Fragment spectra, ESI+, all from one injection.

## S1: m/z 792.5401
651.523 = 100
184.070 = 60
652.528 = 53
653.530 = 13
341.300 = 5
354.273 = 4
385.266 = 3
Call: Best ion formula, uncertain: C41H79NO11P+. Likely class: Glycerophospholipids. Observed at 9.0 min.
Peaks: 651.523 C39H71O7+; 354.273 C17H41NO4P+; 341.300 C21H41O3+

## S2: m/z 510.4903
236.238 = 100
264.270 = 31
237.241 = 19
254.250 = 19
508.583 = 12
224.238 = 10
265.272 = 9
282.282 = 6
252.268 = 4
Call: Likely the lipid Cer 32:1;O2 (C32H63NO3, [M+H]+). Observed at 10.4 min.
Peaks: 264.270 C18H34N+; 254.250 C16H32NO+; 252.268 C17H34N+; 236.238 C16H30N+; 224.238 C15H30N+

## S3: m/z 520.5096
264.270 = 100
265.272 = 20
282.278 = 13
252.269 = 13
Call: Likely the lipid Cer 34:1;O2 (C34H67NO3, [M+H-H2O]+). Observed at 11.0 min.
Peaks: 282.278 C18H36NO+; 264.270 C18H34N+; 252.269 C17H34N+

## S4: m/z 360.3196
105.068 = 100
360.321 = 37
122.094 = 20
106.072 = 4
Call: Likely C16 0 N-Acyl 2-phenylethylamine, CCCCCCCCCCCCCCCC(=O)NCCc1ccccc1 or a close isomer (C24H41NO, [M+H]+). Likely class: Fatty Acyls. Observed at 9.0 min.
Peaks: 360.321 C24H42NO+ (precursor); 122.094 C8H12N+; 105.068 C8H9+
Chance of each structure for C24H41NO [M+H]+: C16 0 N-Acyl 2-phenylethylamine, CCCCCCCCCCCCCCCC(=O)NCCc1ccccc1: 80%; none of these: 20%

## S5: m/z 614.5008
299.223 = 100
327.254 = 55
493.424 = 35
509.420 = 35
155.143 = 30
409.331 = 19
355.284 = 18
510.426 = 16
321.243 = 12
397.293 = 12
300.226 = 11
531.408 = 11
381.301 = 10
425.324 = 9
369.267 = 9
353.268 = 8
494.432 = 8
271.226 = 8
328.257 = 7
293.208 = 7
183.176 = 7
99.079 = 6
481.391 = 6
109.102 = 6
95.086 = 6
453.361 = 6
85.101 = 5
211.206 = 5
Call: Best ion formula, uncertain: C35H68NO7+. Observed at 10.4 min.
Peaks: 509.420 C31H57O5+; 494.432 C34H56NO+; 493.424 C31H57O4+; 481.391 C29H53O5+; 453.361 C27H49O5+; 425.324 C25H45O5+; 409.331 C25H45O4+; 397.293 C23H41O5+; 381.301 C23H41O4+; 355.284 C21H39O4+; 353.268 C21H37O4+; 327.254 C19H35O4+; 321.243 C20H33O3+; 293.208 C18H29O3+; 271.226 C16H31O3+; 211.206 C14H27O+; 155.143 C10H19O+; 109.102 C8H13+; 99.079 C6H11O+; 95.086 C7H11+; 85.101 C6H13+

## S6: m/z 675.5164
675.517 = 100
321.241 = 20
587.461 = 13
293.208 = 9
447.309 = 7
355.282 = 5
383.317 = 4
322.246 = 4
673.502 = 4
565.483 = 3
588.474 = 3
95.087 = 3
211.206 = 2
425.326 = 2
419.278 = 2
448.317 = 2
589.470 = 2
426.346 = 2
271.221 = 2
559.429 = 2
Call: Best ion formula, uncertain: C39H72NaO7+. Observed at 11.2 min.
Peaks: 675.517 C39H72NaO7+ (precursor); 559.429 C33H60NaO5+; 447.309 C25H44NaO5+; 419.278 C23H40NaO5+; 383.317 C23H43O4+; 211.206 C14H27O+; 95.087 C7H11+

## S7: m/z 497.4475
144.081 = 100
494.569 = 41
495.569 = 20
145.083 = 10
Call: Tentatively Tricosanoic acid tryptamide, CCCCCCCCCCCCCCCCCCCCCCC(=O)NCCc1c[nH]c2ccccc12 or a related isomer (C33H56N2O, [M+H]+). Likely class: Indoles and derivatives. Observed at 10.5 min.
Peaks: 144.081 C10H10N+
Chance of each structure for C33H56N2O [M+H]+: Tricosanoic acid tryptamide, CCCCCCCCCCCCCCCCCCCCCCC(=O)NCCc1c[nH]c2ccccc12: 62%; none of these: 38%

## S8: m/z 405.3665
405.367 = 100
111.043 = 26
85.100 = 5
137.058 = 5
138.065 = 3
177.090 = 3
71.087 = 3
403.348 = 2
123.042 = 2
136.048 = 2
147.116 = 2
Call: Likely 5-henicosylbenzene-1,3-diol, CCCCCCCCCCCCCCCCCCCCCc1cc(O)cc(O)c1 or a close isomer (C27H48O2, [M+H]+). Likely class: Phenols. Observed at 10.2 min.
Peaks: 405.367 C27H49O2+ (precursor); 147.116 C11H15+; 137.058 C8H9O2+; 123.042 C7H7O2+; 111.043 C6H7O2+; 85.100 C6H13+; 71.087 C5H11+
Chance of each structure for C27H48O2 [M+H]+: 5-henicosylbenzene-1,3-diol, CCCCCCCCCCCCCCCCCCCCCc1cc(O)cc(O)c1: 73%; none of these: 27%

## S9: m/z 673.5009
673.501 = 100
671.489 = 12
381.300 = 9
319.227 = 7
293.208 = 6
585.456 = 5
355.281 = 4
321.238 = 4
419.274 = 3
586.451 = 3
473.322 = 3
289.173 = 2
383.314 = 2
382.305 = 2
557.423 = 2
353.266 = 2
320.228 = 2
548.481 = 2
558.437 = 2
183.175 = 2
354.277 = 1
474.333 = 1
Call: Best ion formula, uncertain: C39H70NaO7+. A better scan would help confirm this. Observed at 10.8 min.
Peaks: 673.501 C39H70NaO7+ (precursor); 473.322 C27H46NaO5+; 289.173 C16H26NaO3+; 183.175 C12H23O+

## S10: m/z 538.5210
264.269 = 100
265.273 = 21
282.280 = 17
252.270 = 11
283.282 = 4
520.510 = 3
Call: Tentatively the lipid Cer 34:1;O2 (C34H67NO3, [M+H]+). A better scan would help confirm this. Observed at 11.0 min.
Peaks: 282.280 C18H36NO+; 264.269 C18H34N+; 252.270 C17H34N+

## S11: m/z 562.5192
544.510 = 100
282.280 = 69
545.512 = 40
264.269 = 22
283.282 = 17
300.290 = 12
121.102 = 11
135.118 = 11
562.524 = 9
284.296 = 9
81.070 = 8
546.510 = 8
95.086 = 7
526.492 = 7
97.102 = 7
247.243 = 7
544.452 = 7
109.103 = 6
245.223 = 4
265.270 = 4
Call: Tentatively the lipid Cer 36:3;O2 (C36H67NO3, [M+H]+). Observed at 10.4 min.
Peaks: 562.524 C36H68NO3+ (precursor); 544.510 C36H66NO2+ loss of H2O; 526.492 C36H64NO+ loss of 2 H2O; 300.290 C18H38NO2+; 284.296 C18H38NO+; 282.280 C18H36NO+; 264.269 C18H34N+; 247.243 C18H31+; 245.223 C18H29+; 135.118 C10H15+; 121.102 C9H13+; 109.103 C8H13+; 97.102 C7H13+; 95.086 C7H11+; 81.070 C6H9+

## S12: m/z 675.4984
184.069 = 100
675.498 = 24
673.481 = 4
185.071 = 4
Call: Best ion formula, uncertain: C36H72N2O7P+. Observed at 10.0 min.

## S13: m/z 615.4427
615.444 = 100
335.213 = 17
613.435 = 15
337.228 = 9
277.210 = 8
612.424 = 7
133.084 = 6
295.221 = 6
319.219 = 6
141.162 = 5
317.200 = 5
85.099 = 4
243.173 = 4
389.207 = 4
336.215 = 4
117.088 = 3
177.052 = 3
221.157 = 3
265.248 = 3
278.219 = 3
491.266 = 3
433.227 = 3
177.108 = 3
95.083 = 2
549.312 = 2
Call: Best ion formula, uncertain: C32H64NaO9+. Another ion of the same compound would help confirm this. Observed at 9.4 min.

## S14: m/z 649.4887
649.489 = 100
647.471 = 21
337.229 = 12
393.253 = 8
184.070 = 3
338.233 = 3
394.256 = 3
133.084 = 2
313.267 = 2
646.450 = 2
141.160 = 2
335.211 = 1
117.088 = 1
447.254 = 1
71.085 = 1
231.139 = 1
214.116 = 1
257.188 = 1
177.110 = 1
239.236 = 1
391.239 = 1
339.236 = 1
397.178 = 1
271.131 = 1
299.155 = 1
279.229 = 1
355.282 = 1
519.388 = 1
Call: Best ion formula, uncertain: C37H68NaO7+. The selected precursor is its M+2 isotope peak. Observed at 10.0 min.

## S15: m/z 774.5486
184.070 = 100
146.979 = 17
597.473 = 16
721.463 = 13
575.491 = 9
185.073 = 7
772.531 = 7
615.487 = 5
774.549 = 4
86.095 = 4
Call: Best ion formula, uncertain: C45H77NO7P+. Observed at 9.3 min.

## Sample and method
Source given for the study: food metagenome
Instrument: maXis
Preparation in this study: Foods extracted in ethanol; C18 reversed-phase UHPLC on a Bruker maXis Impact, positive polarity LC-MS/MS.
This injection: dose: 1x dilution; material: food; extract: ethanol; method: C18 RP-UHPLC, positive mode, maXis Impact
Study: FOOD Project - Plate 1
